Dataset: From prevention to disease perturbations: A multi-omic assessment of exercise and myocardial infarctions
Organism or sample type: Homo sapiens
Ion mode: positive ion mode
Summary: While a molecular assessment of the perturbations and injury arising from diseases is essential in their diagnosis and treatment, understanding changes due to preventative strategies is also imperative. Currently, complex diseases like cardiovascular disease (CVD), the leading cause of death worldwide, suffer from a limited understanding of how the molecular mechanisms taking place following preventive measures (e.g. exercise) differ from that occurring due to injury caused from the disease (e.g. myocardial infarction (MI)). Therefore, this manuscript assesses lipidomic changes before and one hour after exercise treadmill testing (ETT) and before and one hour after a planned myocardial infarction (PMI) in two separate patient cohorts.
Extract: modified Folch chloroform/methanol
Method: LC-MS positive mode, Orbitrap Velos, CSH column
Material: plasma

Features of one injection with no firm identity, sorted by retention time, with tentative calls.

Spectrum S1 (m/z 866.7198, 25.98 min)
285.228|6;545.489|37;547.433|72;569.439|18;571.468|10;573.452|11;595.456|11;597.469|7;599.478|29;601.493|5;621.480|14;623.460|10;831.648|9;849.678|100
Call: Tentative composition C55H96NO6+.

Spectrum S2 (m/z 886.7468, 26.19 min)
575.575|100 <C39H75O2+>;577.534|17 <C41H69O+>;613.519|6 <C40H69O4+>;851.798|11;869.759|71
Call: Ion C55H100NO7+, likely [M+NH4]+ of C55H96O7; structure open. This scan alone may not settle the call. (p = 0.83)

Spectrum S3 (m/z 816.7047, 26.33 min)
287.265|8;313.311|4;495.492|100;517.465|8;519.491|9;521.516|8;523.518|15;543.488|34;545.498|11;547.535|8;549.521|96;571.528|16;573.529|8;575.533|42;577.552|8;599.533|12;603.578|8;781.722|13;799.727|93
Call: Composition C51H94NO6+; not identified further. This scan alone may not settle the call.

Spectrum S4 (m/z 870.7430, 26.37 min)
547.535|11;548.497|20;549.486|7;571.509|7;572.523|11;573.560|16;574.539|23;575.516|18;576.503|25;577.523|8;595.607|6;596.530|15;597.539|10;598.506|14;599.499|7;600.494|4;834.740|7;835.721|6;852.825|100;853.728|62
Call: Tentative composition C55H98NO6+. The selected precursor is its M+2 isotope peak.

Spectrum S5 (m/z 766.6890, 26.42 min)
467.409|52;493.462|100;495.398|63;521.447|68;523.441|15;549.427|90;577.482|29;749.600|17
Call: Ion C47H92NO6+, likely [M+NH4]+ of C47H88O6; structure open.

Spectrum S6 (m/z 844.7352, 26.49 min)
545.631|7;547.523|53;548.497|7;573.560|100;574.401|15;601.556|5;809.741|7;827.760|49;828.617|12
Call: Composition C53H98NO6+; not identified further. This scan alone may not settle the call. Some main peaks are unassigned, so the spectrum may be mixed.

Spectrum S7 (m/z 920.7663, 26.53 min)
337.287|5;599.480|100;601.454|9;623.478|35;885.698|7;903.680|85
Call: Composition C59H102NO6+; not identified further. This scan alone may not settle the call. Some main peaks are unassigned, so the spectrum may be mixed.

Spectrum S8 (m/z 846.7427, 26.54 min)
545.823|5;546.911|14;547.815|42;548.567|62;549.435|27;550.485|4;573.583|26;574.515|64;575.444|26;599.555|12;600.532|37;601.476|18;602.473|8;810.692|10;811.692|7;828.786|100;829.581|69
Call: Tentative composition C53H98NO6+. The selected precursor is its M+2 isotope peak.

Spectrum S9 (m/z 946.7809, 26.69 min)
313.241|6;337.322|6;573.585|5;599.522|86 <C36H71O6+>;600.454|10 <C41H60O3+•>;601.499|33 <C42H65O2+>;623.563|20 <C42H73NO2+•>;624.525|9;625.523|61 <C44H67NO+•>;627.544|13;647.525|10 <C40H71O6+>;649.505|31 <C42H67NO4+•>;651.529|7;673.593|4 <C47H77O2+>;911.730|10;929.001|8;929.792|100
Call: Tentative composition C61H104NO6+. Class: Glycerolipids. (p = 0.76)

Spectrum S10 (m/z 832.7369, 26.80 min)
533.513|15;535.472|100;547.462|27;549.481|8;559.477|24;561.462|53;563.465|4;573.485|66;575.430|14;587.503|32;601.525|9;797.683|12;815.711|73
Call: Ion C52H98NO6+, likely [M+NH4]+ of C52H94O6; structure open.

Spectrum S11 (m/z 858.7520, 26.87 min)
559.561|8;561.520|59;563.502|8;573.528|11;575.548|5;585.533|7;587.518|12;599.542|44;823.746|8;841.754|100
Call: Composition C54H100NO6+; not identified further. This scan alone may not settle the call.

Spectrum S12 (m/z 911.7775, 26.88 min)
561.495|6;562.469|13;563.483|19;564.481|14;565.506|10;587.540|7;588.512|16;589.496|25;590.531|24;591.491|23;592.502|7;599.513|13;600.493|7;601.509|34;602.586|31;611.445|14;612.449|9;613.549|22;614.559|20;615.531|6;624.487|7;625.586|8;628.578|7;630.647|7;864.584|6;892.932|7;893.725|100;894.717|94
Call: Tentative composition C57H103N2O6+. Another ion of the same compound would help confirm this.

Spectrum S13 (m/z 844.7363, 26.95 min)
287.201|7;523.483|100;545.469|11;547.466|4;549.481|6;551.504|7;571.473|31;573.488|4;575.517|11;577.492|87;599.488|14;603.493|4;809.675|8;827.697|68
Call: Tentative composition C53H98NO6+.

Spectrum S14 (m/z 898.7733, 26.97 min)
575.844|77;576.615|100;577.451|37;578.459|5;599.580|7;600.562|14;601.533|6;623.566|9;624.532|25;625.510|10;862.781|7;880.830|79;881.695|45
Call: Tentative composition C57H102NO6+. The selected precursor is its M+2 isotope peak.

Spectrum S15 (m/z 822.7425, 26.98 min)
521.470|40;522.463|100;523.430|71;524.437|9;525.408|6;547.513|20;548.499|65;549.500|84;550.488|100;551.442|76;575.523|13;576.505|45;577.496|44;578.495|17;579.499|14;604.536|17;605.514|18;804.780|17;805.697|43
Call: Tentative composition C51H98NO6+. The selected precursor is its M+2 isotope peak.

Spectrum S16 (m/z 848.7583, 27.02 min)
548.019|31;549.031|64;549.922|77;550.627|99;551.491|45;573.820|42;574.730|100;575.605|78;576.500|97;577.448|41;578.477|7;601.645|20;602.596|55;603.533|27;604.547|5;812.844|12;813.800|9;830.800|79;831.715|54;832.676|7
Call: Composition C53H100NO6+; not identified further. The selected precursor is its M+2 isotope peak.

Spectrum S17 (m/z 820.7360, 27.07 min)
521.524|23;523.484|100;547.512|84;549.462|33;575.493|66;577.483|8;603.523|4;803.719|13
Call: Composition C51H98NO6+; not identified further.

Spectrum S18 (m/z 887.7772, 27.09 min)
339.285|8;531.400|5;549.440|7;551.545|7;564.637|6;565.549|6;567.645|6;576.549|7;577.555|6 <C38H73O3+>;587.535|11 <C34H71N2O5+>;588.543|23;589.553|12;590.539|12 <C37H70N2O3+•>;591.587|9 <C43H75+>;592.542|5;599.526|7;600.494|6;603.521|11 <C38H69NO4+•>;604.513|19;605.488|7 <C36H65N2O5+>;607.464|5;613.520|6 <C40H69O4+>;614.560|6;831.538|6;852.750|8;868.743|6;869.687|17;870.780|100 <C55H102N2O5+•>
Call: Tentative composition C55H103N2O6+. Another ion of the same compound would help confirm this. (p = 0.54)

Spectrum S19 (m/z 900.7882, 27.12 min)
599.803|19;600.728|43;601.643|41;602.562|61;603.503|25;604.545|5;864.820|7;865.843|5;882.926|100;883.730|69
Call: Tentative composition C57H104NO6+. The selected precursor is its M+2 isotope peak.
